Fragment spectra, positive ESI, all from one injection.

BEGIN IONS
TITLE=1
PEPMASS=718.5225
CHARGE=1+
57.0690 2 C4H9+
85.1016 2 C6H13+
89.0596 9 C4H9O2+
90.0604 1
99.1151 1 C7H15+
133.0905 2
142.0749 1
151.1157 1
177.1103 1 C8H17O4+
191.1258 1 C9H19O4+
267.1225 2 C14H19O5+
287.2657 1
309.1832 1 C21H25O2+
351.2267 1
354.2040 1 C22H28NO3+
502.3054 2
547.3286 2 C24H51O13+
701.5120 4
702.5156 1
703.4949 1
714.9299 1
718.5289 100 precursor
END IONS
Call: Ion formula probably C35H76NO13+. This scan alone may not settle the call. RT = 2.4 min.
Structure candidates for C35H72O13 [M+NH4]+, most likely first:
- CCCCCCCCCCCOCCOCCOCCOCCOCCOCCOCCOCCOCCOCCOCCOCCO: 0.21
- not listed: 0.79

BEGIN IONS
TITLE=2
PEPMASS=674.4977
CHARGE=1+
57.0687 26 C4H9+
71.0826 33
73.0636 53 C4H9O+
89.0585 100 C4H9O2+
91.0752 30 C4H11O2+
113.1347 24
133.0839 49 C6H13O3+
161.1188 40
177.1071 35
221.1394 28 C10H21O5+
243.2360 23
287.2660 17
309.1948 17
313.2257 29
441.2714 21
503.3140 17
504.2917 46
568.2006 15
613.4528 27 C31H65O11+ (C2H7NO lost)
657.4986 41
658.4738 37 C32H68NO12+ (CH4 lost)
674.5042 84 precursor
END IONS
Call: Ion formula probably C33H72NO12+. This scan alone may not settle the call. RT = 2.4 min

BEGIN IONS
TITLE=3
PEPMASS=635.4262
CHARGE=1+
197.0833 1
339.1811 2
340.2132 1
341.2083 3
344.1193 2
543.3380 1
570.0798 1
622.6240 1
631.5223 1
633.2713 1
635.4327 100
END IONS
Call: Ion formula probably C31H64NaO11+. This ion alone may not settle the call. RT = 2.4 min

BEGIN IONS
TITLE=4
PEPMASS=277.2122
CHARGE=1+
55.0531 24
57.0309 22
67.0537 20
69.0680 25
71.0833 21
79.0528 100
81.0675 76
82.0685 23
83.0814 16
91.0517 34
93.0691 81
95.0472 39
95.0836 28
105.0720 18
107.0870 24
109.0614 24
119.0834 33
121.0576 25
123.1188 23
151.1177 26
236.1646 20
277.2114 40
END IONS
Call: Ion formula probably C18H29O2+. This scan alone may not settle the call. Some main peaks are unassigned, so the spectrum may be mixed. RT = 2.5 min

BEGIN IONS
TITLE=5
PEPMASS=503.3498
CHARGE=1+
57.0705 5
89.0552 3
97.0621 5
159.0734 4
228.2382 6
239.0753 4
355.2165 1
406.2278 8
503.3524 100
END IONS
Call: Ion formula probably C25H52NaO8+. This ion alone may not settle the call. RT = 2.5 min

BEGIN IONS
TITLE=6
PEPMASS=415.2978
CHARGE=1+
152.0679 100
157.1018 31 C12H13+
251.0370 38
END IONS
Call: Ion C21H44NaO6+, likely [M+Na]+ of C21H44O6; structure open. Class: Organooxygen compounds. This ion alone may not settle the call. RT = 2.5 min

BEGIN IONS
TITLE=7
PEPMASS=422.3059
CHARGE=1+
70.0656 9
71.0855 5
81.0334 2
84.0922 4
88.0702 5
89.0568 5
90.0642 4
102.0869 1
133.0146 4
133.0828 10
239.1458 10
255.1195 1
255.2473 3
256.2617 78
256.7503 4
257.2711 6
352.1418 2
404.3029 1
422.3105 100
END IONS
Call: Low-mass fragments fit 71.0855 C5H11+, 70.0656 C4H8N+. RT = 2.5 min

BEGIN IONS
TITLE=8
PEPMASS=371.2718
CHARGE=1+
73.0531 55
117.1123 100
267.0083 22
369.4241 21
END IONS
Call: The ion is C19H40NaO5+. This ion alone may not settle the call. RT = 2.5 min

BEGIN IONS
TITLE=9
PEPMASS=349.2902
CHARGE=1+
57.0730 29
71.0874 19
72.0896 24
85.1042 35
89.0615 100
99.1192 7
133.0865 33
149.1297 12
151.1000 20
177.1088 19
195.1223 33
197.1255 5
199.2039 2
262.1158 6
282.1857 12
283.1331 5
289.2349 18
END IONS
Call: The ion is C19H41O5+. This scan alone may not settle the call. Some main peaks are unassigned, so the spectrum may be mixed. RT = 2.5 min

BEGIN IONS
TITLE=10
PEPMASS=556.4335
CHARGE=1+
55.0516 9
57.0685 100 C4H9+
59.0482 24 C3H7O+
71.0835 44
73.0256 23
85.0996 22 C6H13+
86.1068 5
88.0620 8
88.0763 29
89.0597 81 C4H9O2+
111.1157 6 C8H15+
118.0926 7
133.0820 31
244.2290 7
249.9911 11
283.2645 8 C18H35O2+
322.1494 10
375.2979 6
378.3173 7 C20H44NO5+
410.0803 7
419.1992 9
518.3087 6
END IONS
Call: The ion is C28H62NO9+. Class: Organooxygen compounds. This scan alone may not settle the call. RT = 2.6 min

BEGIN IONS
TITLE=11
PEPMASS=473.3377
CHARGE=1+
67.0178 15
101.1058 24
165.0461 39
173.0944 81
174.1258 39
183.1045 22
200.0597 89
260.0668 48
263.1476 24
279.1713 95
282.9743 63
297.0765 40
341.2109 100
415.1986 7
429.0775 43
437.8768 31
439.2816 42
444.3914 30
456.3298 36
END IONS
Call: Ion formula probably C24H50NaO7+. This ion alone may not settle the call. RT = 2.6 min

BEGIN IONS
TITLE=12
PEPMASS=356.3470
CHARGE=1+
55.0545 100 C4H7+
56.0577 10
57.0705 8 C4H9+
59.0526 7
62.0603 4 C2H8NO+
69.0714 35
70.0659 39 C4H8N+
71.0660 4
71.0843 12 C5H11+
75.0666 6
83.0853 24 C6H11+
88.0756 63 C4H10NO+
89.0786 8
102.0901 10 C5H12NO+
105.0703 5 C8H9+
106.0859 17 C4H12NO2+
119.0800 4
130.0381 4
131.0838 4
292.2975 5 C20H38N+ (C2H8O2 lost)
312.3215 3
356.3440 3
END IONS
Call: Tentatively n-oleyldiethanolamine, CCCCCCCCC=CCCCCCCCCN(CCO)CCO or a related isomer (C22H45NO2, [M+H]+). RT = 2.7 min.
Structure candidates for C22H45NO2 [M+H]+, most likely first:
- n-oleyldiethanolamine, CCCCCCCCC=CCCCCCCCCN(CCO)CCO: 0.69
- not listed: 0.31

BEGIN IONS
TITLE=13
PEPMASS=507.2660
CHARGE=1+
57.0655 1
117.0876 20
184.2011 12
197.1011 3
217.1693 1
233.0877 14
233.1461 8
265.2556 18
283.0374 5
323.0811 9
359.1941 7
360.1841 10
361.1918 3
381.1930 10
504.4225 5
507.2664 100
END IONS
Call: Ion formula probably C29H40NaO6+. This scan alone may not settle the call. RT = 2.7 min

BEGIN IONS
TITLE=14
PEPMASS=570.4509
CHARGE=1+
65.0405 5
71.0837 6 C5H11+
73.0295 5 C3H5O2+
85.1052 4
89.0582 9 C4H9O2+
131.0667 10
133.0839 10 C6H13O3+
134.0864 8
140.1177 2
177.1058 3
221.1352 3
283.1718 2 C12H27O7+
309.1865 2
323.7037 2
371.2234 2 C16H35O9+
373.2315 3
553.4296 13 C29H61O9+ (NH3 lost)
554.4283 12 C28H60NO9+ (CH4 lost)
555.1703 3
563.4227 4
567.0494 5
570.4555 100 precursor
END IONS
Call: The ion is C29H64NO9+. This scan alone may not settle the call. RT = 2.7 min

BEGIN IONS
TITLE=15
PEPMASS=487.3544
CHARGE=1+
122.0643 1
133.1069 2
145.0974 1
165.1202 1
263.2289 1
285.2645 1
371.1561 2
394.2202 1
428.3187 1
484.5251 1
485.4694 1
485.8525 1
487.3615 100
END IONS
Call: The ion is C25H52NaO7+. This ion alone may not settle the call. RT = 2.7 min

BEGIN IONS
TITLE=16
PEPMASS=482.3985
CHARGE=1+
57.0700 35 C4H9+
58.0733 4
71.0854 21 C5H11+
85.1017 11 C6H13+
89.0582 100
90.0630 5
99.1146 11
113.1291 5
133.0857 54
177.1123 34
183.2127 7
195.1191 5
200.1941 7
221.1364 9
228.2310 8 C14H30NO+
239.1468 12 C10H23O6+
265.1788 3
283.1756 57 C12H27O7+
284.1745 22
377.3177 9
465.3773 12 C25H53O7+ (NH3 lost)
466.3763 7 C24H52NO7+ (CH4 lost)
END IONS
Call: Ion C25H56NO7+, likely [M+NH4]+ of C25H52O7; structure open. RT = 2.7 min.
Structure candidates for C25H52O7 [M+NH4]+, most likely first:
- CCCCCCCCCCCCCOCCOCCOCCOCCOCCOCCO: 0.13
- CCCCCCCCCCCC(C)OCCOCCOCCOCCOCCOCCO (in silico): 0.07
- not listed: 0.80

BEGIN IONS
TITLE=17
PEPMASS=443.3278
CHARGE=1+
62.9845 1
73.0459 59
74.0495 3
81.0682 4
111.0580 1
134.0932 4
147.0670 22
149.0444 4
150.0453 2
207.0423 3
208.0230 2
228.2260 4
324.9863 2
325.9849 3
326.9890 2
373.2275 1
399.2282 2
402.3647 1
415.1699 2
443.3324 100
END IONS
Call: Likely siloxane background ion. RT = 2.7 min

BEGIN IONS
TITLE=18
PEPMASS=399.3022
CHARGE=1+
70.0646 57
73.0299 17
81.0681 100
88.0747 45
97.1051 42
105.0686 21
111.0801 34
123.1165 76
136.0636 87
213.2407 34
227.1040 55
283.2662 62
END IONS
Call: Low-mass fragments fit 88.0747 C4H10NO+, 70.0646 C4H8N+. Often a marker: 70.0646 (proline immonium); isomers are possible. Candidate ion formulas, none certain: C25H39N2O2+, score 0.10. RT = 2.8 min

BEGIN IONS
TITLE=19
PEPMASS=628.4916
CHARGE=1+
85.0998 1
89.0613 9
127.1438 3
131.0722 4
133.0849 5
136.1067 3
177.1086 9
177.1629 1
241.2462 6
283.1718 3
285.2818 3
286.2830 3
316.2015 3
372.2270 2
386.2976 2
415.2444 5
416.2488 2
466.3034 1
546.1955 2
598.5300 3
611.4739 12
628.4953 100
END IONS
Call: Ion formula probably C32H70NO10+. RT = 2.8 min

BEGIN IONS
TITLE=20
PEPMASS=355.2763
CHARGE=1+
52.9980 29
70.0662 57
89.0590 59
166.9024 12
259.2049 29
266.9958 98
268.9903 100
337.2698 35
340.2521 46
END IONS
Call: Likely siloxane background ion. This scan alone may not settle the call. RT = 2.8 min

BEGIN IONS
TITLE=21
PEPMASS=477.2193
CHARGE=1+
57.0679 24
69.0705 6 C5H9+
71.0867 21 C5H11+
81.0293 9 C3H6NaO+
83.0835 7
89.0602 44
107.0572 11
111.1175 12 C8H15+
157.1021 6 C12H13+
165.0636 7
174.0942 8
179.0936 9
198.2331 8
225.1277 6 C16H17O+
239.1753 6
279.0635 31
280.0700 7
306.1860 9
323.1968 6
431.2591 6
461.2786 11
477.2223 100 precursor
END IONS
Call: Ion C27H34NaO6+, likely [M+Na]+ of C27H34O6; structure open. This scan alone may not settle the call. RT = 2.8 min.
Structure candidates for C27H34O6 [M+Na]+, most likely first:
- CC(C)C(=O)OCC(C)(C)C(OC(=O)c1ccccc1C(=O)OCc1ccccc1)C(C)C: 0.44
- CCCC(=O)OCC(C)(C)C(OC(=O)c1ccccc1C(=O)OCc1ccccc1)C(C)C: 0.07
- not listed: 0.49

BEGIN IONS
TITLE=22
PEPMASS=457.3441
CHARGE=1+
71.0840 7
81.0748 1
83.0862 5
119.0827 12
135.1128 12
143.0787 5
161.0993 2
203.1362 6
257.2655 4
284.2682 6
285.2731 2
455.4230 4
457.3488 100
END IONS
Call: Low-mass fragments fit 83.0862 C6H11+, 71.0840 C5H11+. RT = 2.8 min

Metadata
Organism or sample type: Antarctic bacteria
Acquired on: Agilent QTOF
Preparation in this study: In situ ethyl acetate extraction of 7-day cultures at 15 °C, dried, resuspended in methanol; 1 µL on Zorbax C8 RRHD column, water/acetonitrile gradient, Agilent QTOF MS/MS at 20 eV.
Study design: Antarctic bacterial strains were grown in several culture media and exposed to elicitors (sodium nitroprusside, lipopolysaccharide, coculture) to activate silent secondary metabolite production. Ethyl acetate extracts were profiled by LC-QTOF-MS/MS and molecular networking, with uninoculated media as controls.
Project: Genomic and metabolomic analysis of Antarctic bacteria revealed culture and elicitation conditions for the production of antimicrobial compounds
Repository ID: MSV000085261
